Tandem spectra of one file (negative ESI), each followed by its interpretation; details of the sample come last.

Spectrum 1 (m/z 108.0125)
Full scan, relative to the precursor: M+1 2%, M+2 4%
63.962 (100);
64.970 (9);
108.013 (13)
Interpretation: [M-H]- of C2H7NO2S, probably Hypotaurine, NCCS(=O)O. Estimated probability 0.72. Elutes at 6.3 min. CE 77.
Ranked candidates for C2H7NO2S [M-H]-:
Hypotaurine, NCCS(=O)O, p=72%
[methyl(sulfino)amino]methane, CN(C)S(=O)O, p=13%
CCN[SH](=O)=O, p=3%
none of these, p=12%
Peak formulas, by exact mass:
64.970: HO2S-
108.013: precursor

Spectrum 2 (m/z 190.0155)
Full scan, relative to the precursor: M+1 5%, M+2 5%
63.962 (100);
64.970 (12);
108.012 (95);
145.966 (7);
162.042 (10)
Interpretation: Ion formula probably C4H7F3NO2S-. Estimated probability 0.57. Elutes at 6.3 min. CE 77.
Ranked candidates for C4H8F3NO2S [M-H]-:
2,2,2-trifluoro-N,N-dimethylethanesulfonamide, CN(C)S(=O)(=O)CC(F)(F)F, p=11%
CN(C)S(=O)(=O)C(F)C(F)F (in silico), p=7%
none of these, p=82%
Peak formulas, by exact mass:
64.970: HO2S-
108.012: C2H6NO2S-

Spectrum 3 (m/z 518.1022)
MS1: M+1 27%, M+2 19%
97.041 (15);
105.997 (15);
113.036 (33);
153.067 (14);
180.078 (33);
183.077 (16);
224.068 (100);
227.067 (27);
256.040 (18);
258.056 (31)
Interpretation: Ion C18H24N5O9S2-, likely [M-H]- of C18H25N5O9S2; structure open. Estimated probability 0.78. Elutes at 6.4 min. CE 77.
Ranked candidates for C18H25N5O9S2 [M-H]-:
N#CCCC(=O)NC(CSSCC(NC(=O)CCC=O)C(=O)NCC(=O)O)C(=O)NCC(=O)O (in silico), p=13%
none of these, p=87%
Peak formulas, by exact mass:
97.041: C4H5N2O-
105.997: C2H4NO2S-
113.036: C4H5N2O2-
153.067: C7H9N2O2-
180.078: C8H10N3O2-
183.077: C8H11N2O3-
224.068: C9H10N3O4-

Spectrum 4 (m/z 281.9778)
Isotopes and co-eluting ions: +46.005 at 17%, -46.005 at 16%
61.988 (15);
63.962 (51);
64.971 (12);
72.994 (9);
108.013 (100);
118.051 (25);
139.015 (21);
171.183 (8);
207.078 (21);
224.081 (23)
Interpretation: Likely calcium adduct ion: CaC5H8NO10-. Estimated probability 0.54. Elutes at 6.4 min. CE 77.

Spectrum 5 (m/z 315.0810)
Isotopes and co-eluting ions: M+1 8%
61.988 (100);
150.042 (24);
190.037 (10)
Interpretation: Ranked ion formulas (unconfirmed): C16H15N2O3S- (score 0.12, explains 40%). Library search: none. Elutes at 6.4 min. CE 77.

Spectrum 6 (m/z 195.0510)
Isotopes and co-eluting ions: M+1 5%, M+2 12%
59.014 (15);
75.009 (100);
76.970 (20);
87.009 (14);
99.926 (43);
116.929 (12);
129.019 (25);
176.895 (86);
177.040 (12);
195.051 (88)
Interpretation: Likely Gluconic acid, O=C(O)C(O)C(O)C(O)C(O)CO or a close isomer (C6H12O7, [M-H]-). Class: Organooxygen compounds. Estimated probability 0.88. Elutes at 6.4 min. CE 77.
Ranked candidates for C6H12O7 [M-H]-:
Gluconic acid, O=C(O)C(O)C(O)C(O)C(O)CO, p=88%
none of these, p=12%
Peak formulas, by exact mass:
59.014: C2H3O2-
75.009: C2H3O3-
87.009: C3H3O3-
129.019: C5H5O4-
177.040: C6H9O6-
195.051: precursor

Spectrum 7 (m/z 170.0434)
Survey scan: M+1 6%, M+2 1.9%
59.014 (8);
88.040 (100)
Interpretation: Small ions: 88.040 C3H6NO2-, 59.014 C2H3O2-. No formula scored well. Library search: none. Elutes at 6.4 min. CE 77.

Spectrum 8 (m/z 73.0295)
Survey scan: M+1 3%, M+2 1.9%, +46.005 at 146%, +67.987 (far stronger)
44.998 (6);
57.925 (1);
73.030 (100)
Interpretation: The ion is C3H5O2-. A better scan would help confirm this. Estimated probability 0.98. Elutes at 6.4 min. CE 77.
Ranked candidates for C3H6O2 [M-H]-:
propionate, CCC(=O)O, p=26%
none of these, p=74%
Peak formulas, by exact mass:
44.998: CHO2-
73.030: precursor

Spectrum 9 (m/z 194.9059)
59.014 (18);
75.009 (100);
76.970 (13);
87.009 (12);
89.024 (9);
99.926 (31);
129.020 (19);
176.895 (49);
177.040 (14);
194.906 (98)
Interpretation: Likely inorganic or metal-containing ion. A better scan would help confirm this. Estimated probability 0.78. The spectrum may be mixed. Elutes at 6.4 min. CE 77.

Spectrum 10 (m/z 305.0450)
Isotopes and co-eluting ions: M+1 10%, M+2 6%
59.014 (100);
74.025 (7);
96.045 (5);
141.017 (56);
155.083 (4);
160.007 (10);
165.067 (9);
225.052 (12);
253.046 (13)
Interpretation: Small ions: 96.045 C5H6NO-, 74.025 C2H4NO2-, 59.014 C2H3O2-. No formula scored well. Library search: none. Elutes at 6.4 min. CE 77.

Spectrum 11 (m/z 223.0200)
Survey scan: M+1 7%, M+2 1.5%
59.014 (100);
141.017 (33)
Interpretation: Likely salt cluster ion: C6H9O6Na2-. Estimated probability 0.97. Elutes at 6.4 min. CE 77.

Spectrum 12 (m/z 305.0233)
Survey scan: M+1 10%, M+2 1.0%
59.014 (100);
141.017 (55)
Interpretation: Likely salt cluster ion: C8H12O8Na3-. Estimated probability 0.97. Elutes at 6.4 min. CE 77.

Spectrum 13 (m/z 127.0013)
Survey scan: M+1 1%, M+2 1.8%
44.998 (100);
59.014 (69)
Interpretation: Likely salt cluster ion: C3H4O4Na-. Estimated probability 0.97. Elutes at 6.4 min. CE 77.

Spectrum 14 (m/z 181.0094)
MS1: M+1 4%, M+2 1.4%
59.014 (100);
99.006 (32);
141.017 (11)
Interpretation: Likely salt cluster ion: C4H7O5Na2-. Estimated probability 0.97. Elutes at 6.4 min. CE 77.

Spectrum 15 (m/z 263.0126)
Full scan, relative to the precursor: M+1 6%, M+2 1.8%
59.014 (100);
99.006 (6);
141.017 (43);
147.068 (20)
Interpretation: Likely salt cluster ion: C6H10O7Na3-. Estimated probability 0.97. Elutes at 6.4 min. CE 77.

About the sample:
Organism or sample type: Mus musculus
Acquired on: Thermo orbitrap exploris 240
Preparation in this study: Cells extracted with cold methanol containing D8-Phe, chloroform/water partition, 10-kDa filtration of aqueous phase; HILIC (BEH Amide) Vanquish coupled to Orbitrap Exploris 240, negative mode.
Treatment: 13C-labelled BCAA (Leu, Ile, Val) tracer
Material: differentiated brown adipocytes
Time: 6 h
Genotype: MBC knockout
Run details: chromatography: HILIC; ACQUITY UPLC BEH Amide (100 × 2.1mm, 1.7um)
Project: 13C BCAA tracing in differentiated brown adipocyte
